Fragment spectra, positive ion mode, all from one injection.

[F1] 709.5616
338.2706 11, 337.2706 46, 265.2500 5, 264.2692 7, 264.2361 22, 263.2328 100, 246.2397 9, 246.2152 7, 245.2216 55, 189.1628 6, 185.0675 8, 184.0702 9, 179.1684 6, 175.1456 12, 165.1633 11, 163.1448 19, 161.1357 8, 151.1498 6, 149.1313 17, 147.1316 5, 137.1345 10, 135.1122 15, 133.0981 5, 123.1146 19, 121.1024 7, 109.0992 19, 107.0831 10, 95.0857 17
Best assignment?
Best ion formula, uncertain: C42H77O8+. A better scan would help confirm this. Much of the strong signal is not assigned to this ion. tR 7.8 min.

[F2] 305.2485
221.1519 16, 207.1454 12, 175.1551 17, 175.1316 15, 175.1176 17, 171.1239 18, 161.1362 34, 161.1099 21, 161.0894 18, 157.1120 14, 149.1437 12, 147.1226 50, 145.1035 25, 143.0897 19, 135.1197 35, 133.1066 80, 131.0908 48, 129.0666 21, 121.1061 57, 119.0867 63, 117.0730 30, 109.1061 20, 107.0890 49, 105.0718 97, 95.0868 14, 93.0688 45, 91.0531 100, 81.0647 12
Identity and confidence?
Best ion formula, uncertain: C20H33O2+. Much of the strong signal is not assigned to this ion. tR 8.2 min.

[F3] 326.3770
326.3777 100 "C22H48N+ (precursor)", 187.2241 15, 186.2217 88 "C12H28N+", 184.2034 10
What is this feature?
The ion is C22H48N+. A better scan would help confirm this. tR 8.4 min.

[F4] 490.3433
473.3124 5, 473.2593 6, 418.2654 10, 417.2529 30 "C25H38O3P+ (C4H11N lost)", 363.1803 7, 362.1993 17, 361.1943 100 "C21H30O3P+", 306.1284 7, 305.1306 64 "C17H22O3P+", 298.2464 7, 257.0183 4, 249.0693 19, 225.2393 6, 164.0866 4
Best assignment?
Best ion formula, uncertain: C29H49NO3P+. tR 9.5 min.
Possible structures for C29H45O3P [M+NH4]+ (probability): CC(C)(C)c1ccc(OP(C)(=O)Oc2ccc(C(C)(C)C)cc2C(C)(C)C)c(C(C)(C)C)c1: 24% | bis(2,4-ditert-butylphenyl) methyl phosphite, COP(Oc1ccc(C(C)(C)C)cc1C(C)(C)C)Oc1ccc(C(C)(C)C)cc1C(C)(C)C: 7% | other: 69%

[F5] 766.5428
764.5262 5, 706.4679 5, 626.5251 7 "C37H73NO4P+", 625.5182 18 "C41H69O4+", 487.2225 4, 480.3309 5, 382.3110 5 "C26H40NO+", 354.2975 4 "C21H40NO3+", 339.2917 15 "C24H37N+•", 267.1069 4, 213.0206 5, 203.1819 6, 185.0771 13, 184.0720 100 "C5H15NO4P+", 146.9805 10, 107.0790 5, 101.0968 5 "C6H13O+"
Which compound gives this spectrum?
Best ion formula, uncertain: C43H77NO8P+. A better scan would help confirm this. tR 9.6 min.

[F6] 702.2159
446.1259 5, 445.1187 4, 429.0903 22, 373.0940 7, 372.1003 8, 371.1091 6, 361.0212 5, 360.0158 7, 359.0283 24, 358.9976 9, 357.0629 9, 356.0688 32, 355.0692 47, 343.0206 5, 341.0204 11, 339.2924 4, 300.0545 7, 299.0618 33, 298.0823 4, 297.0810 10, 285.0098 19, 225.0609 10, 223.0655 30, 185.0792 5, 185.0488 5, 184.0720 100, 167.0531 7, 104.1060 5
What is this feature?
Reads as siloxane background ion. tR 9.7 min.

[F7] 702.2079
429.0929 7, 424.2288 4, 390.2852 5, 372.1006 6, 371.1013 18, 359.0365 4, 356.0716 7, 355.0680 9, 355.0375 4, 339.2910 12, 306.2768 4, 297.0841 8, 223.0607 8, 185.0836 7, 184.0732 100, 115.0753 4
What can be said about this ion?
Reads as siloxane background ion. A better scan would help confirm this. tR 9.8 min.

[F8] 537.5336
300.3076 4, 299.3070 20 "C18H39N2O+", 284.2802 4, 283.2813 20, 282.2784 100 "C18H36NO+", 281.2982 9
Which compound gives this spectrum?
[M+H]+ of C34H68N2O2; a weak lead is N-[2-(hexadecanoylamino)ethyl]hexadecanamide, CCCCCCCCCCCCCCCC(=O)NCCNC(=O)CCCCCCCCCCCCCCC or something close to it. tR 10.2 min.
Possible structures for C34H68N2O2 [M+H]+ (probability): N-[2-(hexadecanoylamino)ethyl]hexadecanamide, CCCCCCCCCCCCCCCC(=O)NCCNC(=O)CCCCCCCCCCCCCCC: 67% | other: 33%

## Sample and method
Organism or sample type: Mus musculus
Instrument: maXis
This injection: background: antibiotic treated (ampicillin, vancomycin, neomycin, metronidazole); method: C18 reverse phase, ESI positive, maXis Impact HD; material: stomach; treatment: vehicle gavage; extract: methanol-water (7:3); health: healthy
Title: Antibiotic Mice All Tissue
